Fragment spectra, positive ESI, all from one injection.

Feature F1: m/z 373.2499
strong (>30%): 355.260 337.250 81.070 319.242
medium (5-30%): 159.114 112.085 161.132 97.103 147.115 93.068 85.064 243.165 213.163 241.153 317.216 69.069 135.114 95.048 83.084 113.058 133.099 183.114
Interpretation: Small ions: 161.132 C12H17+, 83.084 C6H11+, 81.070 C6H9+, 69.069 C5H9+.

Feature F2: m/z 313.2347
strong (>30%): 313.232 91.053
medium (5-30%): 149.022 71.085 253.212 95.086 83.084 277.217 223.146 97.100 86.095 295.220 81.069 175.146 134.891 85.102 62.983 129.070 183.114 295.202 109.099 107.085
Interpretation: Small ions: 107.085 C8H11+, 97.100 C7H13+, 95.086 C7H11+, 86.095 C5H12N+, 85.102 C6H13+, 71.085 C5H11+. Possible markers: 86.095 (leucine or isoleucine immonium).

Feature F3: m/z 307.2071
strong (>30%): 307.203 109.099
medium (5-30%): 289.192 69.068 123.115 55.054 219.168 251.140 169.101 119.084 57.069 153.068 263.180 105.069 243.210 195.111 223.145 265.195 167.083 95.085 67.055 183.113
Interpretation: Precursor loses C2H2O to 265.195. Small ions: 169.101 C13H13+, 95.085 C7H11+, 67.055 C5H7+, 57.069 C4H9+, 55.054 C4H7+.

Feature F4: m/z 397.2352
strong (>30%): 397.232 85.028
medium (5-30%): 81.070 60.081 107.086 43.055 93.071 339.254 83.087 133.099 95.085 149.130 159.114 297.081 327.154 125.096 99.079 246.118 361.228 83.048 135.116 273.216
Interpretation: Small ions: 135.116 C10H15+, 107.086 C8H11+, 95.085 C7H11+, 93.071 C7H9+, 85.028 C4H5O2+, 81.070 C6H9+, 60.081 C3H10N+, 43.055 C3H7+. Possible markers: 85.028 (the acylcarnitine marker).

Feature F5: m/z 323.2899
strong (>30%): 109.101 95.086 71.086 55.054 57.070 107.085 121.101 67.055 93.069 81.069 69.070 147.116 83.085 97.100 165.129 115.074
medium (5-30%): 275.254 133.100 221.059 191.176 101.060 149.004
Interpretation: Small ions: 121.101 C9H13+, 109.101 C8H13+, 107.085 C8H11+, 97.100 C7H13+, 95.086 C7H11+, 83.085 C6H11+, 81.069 C6H9+, 71.086 C5H11+, 69.070 C5H9+, 67.055 C5H7+, 57.070 C4H9+, 55.054 C4H7+.

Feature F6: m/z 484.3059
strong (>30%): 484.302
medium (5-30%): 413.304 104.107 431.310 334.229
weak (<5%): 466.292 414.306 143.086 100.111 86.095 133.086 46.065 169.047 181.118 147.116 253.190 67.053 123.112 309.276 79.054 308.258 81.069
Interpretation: Small ions: 147.116 C11H15+, 143.086 C11H11+, 104.107 C5H14NO+, 100.111 C6H14N+, 46.065 C2H8N+. Possible markers: 104.107 (choline).

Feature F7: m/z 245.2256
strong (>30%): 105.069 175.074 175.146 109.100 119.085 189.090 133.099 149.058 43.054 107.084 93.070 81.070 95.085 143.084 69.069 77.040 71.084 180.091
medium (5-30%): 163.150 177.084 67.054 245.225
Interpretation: Ion formula C18H29+; adduct and structure open. Some main peaks are unassigned, so the spectrum may be mixed.

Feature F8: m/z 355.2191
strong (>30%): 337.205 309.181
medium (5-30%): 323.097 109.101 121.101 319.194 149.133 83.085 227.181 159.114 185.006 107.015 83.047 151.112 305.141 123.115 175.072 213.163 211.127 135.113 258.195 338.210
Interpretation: Small ions: 151.112 C10H15O+, 149.133 C11H17+, 121.101 C9H13+, 109.101 C8H13+, 83.085 C6H11+.

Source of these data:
Organism or sample type: Homo sapiens
MS platform: 6545 Q-TOF LC/MS
Data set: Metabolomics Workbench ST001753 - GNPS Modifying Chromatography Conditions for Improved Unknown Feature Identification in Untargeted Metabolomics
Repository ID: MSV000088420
